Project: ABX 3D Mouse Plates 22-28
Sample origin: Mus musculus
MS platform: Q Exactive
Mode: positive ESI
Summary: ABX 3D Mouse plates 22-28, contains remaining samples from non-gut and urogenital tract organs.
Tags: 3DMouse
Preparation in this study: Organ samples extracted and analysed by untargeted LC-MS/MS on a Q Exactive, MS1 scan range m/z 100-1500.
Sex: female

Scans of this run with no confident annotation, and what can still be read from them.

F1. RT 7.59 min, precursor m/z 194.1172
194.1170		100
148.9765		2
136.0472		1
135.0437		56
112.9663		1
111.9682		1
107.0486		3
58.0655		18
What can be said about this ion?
Tentatively (4-carboxyphenyl)methyl-trimethylazanium, C[N+](C)(C)Cc1ccc(C(=O)O)cc1 (C11H16NO2, [M]+). Estimated probability 0.58.
Fragment ions: 194.1170 C11H16NO2+ precursor; 135.0437 C8H7O2+ loss of C3H9N; 107.0486 C7H7O+ loss of C4H9NO; 58.0655 C3H8N+
Chance of each structure for C11H16NO2 [M]+: 0.58 (4-carboxyphenyl)methyl-trimethylazanium, C[N+](C)(C)Cc1ccc(C(=O)O)cc1; 0.06 (3-carboxyphenyl)methyl-trimethylazanium, C[N+](C)(C)Cc1cccc(C(=O)O)c1; 0.36 none of these

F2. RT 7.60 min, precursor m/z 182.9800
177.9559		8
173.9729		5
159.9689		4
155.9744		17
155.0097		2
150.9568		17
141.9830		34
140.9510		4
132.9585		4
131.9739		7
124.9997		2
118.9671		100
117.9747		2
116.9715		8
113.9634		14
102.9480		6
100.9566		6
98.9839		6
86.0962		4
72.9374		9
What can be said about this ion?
Reads as inorganic or metal-containing ion. Estimated probability 0.80.

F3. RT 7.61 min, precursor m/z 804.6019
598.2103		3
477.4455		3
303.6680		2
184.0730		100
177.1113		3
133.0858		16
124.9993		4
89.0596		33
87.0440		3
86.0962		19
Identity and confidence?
Small ions: 133.0858 C6H13O3+, 89.0596 C4H9O2+, 86.0962 C5H12N+. Possible markers: 133.0858 (polyethylene glycol unit), 89.0596 (polyethylene glycol unit).

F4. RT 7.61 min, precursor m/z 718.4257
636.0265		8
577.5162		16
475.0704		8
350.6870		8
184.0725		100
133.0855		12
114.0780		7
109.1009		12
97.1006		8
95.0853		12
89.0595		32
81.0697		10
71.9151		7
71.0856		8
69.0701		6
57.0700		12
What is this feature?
Tentative composition C36H65NO11P+.
Fragment ions: 184.0725 C5H15NO4P+; 133.0855 C6H13O3+; 109.1009 C8H13+; 97.1006 C7H13+; 95.0853 C7H11+; 89.0595 C4H9O2+; 81.0697 C6H9+; 71.0856 C5H11+; 69.0701 C5H9+; 57.0700 C4H9+

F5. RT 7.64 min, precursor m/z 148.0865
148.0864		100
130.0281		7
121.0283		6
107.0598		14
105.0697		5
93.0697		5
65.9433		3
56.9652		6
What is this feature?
Tentative composition C8H10N3+.

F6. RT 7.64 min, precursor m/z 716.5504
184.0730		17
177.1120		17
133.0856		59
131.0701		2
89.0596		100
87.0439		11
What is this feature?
Tentatively CCCCCCCCCCCCCCOCCOCCOCCOCCOCCOCCOCCOCCOCCOCCOCCO or a related isomer (C36H74O12, [M+NH4]+). Class: Organooxygen compounds. Estimated probability 0.62.
Fragment ions: 184.0730 C9H12O4+•; 177.1120 C8H17O4+; 133.0856 C6H13O3+; 89.0596 C4H9O2+; 87.0439 C4H7O2+
Chance of each structure for C36H74O12 [M+NH4]+: 0.62 CCCCCCCCCCCCCCOCCOCCOCCOCCOCCOCCOCCOCCOCCOCCOCCO; 0.38 none of these

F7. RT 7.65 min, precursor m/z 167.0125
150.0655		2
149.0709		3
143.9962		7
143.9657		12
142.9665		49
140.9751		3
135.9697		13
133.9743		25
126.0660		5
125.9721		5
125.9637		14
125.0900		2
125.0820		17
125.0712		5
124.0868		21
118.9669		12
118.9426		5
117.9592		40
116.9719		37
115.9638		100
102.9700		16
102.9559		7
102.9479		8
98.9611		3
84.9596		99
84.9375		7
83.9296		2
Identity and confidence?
Reads as inorganic or metal-containing ion. Estimated probability 0.80.

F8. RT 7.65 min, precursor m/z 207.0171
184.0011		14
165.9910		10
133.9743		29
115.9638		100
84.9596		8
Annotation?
Reads as inorganic or metal-containing ion. A better scan would help confirm this. Estimated probability 0.78.

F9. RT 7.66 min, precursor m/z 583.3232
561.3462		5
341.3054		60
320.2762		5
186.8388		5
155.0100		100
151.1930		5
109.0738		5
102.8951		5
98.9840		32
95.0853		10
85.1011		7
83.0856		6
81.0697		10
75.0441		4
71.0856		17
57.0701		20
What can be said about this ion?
Likely the lipid LPI 18:0 (C27H53O12P, [M+H-H2O]+). Estimated probability 0.81.
Fragment ions: 341.3054 C21H41O3+; 155.0100 C3H8O5P+; 98.9840 H4O4P+; 95.0853 C7H11+; 85.1011 C6H13+; 83.0856 C6H11+; 81.0697 C6H9+; 75.0441 C3H7O2+; 71.0856 C5H11+; 57.0701 C4H9+

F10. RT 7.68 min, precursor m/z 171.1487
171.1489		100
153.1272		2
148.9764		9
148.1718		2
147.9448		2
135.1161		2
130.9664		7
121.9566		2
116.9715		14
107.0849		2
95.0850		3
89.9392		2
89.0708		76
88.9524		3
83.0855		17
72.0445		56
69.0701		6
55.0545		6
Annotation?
Tentatively 3-Cyclohexyl-1,1-dimethylurea, CN(C)C(=O)NC1CCCCC1 (C9H18N2O, [M+H]+). Estimated probability 0.57.
Fragment ions: 171.1489 C9H19N2O+ precursor; 89.0708 C3H9N2O+ loss of C6H10; 83.0855 C6H11+ loss of C3H8N2O; 72.0445 C3H6NO+ loss of C6H13N; 69.0701 C5H9+; 55.0545 C4H7+
Chance of each structure for C9H18N2O [M+H]+: 0.57 3-Cyclohexyl-1,1-dimethylurea, CN(C)C(=O)NC1CCCCC1; 0.43 none of these

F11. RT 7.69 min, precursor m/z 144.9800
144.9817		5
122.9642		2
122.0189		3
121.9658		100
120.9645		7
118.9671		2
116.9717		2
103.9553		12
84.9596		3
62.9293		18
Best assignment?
Reads as inorganic or metal-containing ion. Estimated probability 0.80.

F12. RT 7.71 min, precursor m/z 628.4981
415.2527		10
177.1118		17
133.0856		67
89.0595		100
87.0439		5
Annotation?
Tentatively CCCCCCCCCCCCCCOCCOCCOCCOCCOCCOCCOCCOCCOCCO or a related isomer (C32H66O10, [M+NH4]+). Class: Organooxygen compounds. Estimated probability 0.66.
Fragment ions: 415.2527 C18H39O10+; 177.1118 C8H17O4+; 133.0856 C6H13O3+; 89.0595 C4H9O2+; 87.0439 C4H7O2+
Chance of each structure for C32H66O10 [M+NH4]+: 0.66 CCCCCCCCCCCCCCOCCOCCOCCOCCOCCOCCOCCOCCOCCO; 0.34 none of these

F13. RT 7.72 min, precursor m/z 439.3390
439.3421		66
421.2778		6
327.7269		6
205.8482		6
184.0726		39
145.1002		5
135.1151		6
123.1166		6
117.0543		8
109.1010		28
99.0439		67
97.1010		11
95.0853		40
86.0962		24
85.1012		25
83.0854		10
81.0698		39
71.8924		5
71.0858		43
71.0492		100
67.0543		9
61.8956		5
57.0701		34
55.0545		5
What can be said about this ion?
Small ions: 145.1002 C11H13+, 123.1166 C9H15+, 117.0543 C5H9O3+, 109.1010 C8H13+, 99.0439 C5H7O2+, 97.1010 C7H13+, 95.0853 C7H11+, 86.0962 C5H12N+, 85.1012 C6H13+, 83.0854 C6H11+, 81.0698 C6H9+, 71.0858 C5H11+, 71.0492 C4H7O+, 67.0543 C5H7+, 57.0701 C4H9+.

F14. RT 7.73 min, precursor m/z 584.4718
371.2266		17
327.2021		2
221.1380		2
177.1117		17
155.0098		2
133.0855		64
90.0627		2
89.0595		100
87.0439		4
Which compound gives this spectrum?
Tentatively CCCCCCCCCCCCCCOCCOCCOCCOCCOCCOCCOCCOCCO or a related isomer (C30H62O9, [M+NH4]+). Class: Organooxygen compounds. Estimated probability 0.60.
Fragment ions: 371.2266 C16H35O9+; 177.1117 C8H17O4+; 133.0855 C6H13O3+; 89.0595 C4H9O2+
Chance of each structure for C30H62O9 [M+NH4]+: 0.60 CCCCCCCCCCCCCCOCCOCCOCCOCCOCCOCCOCCOCCO; 0.40 none of these

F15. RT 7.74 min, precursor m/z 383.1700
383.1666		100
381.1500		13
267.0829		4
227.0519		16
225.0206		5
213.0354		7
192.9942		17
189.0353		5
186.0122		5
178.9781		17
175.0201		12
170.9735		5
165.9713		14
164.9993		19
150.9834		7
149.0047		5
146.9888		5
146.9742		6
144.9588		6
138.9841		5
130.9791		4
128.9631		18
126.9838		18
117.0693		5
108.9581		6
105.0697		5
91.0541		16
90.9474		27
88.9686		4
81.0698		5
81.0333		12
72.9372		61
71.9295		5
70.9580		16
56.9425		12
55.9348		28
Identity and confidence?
Probably not a sample metabolite as such: iron adduct ion, FeC13H33N3O6+. Estimated probability 0.82.

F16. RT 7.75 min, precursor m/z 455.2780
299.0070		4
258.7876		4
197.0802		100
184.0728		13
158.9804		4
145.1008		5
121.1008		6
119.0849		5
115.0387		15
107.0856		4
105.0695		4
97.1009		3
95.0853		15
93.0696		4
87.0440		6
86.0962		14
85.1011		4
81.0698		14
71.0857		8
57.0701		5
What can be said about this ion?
Small ions: 121.1008 C9H13+, 115.0387 C5H7O3+, 95.0853 C7H11+, 87.0440 C4H7O2+, 86.0962 C5H12N+, 81.0698 C6H9+, 71.0857 C5H11+, 57.0701 C4H9+.
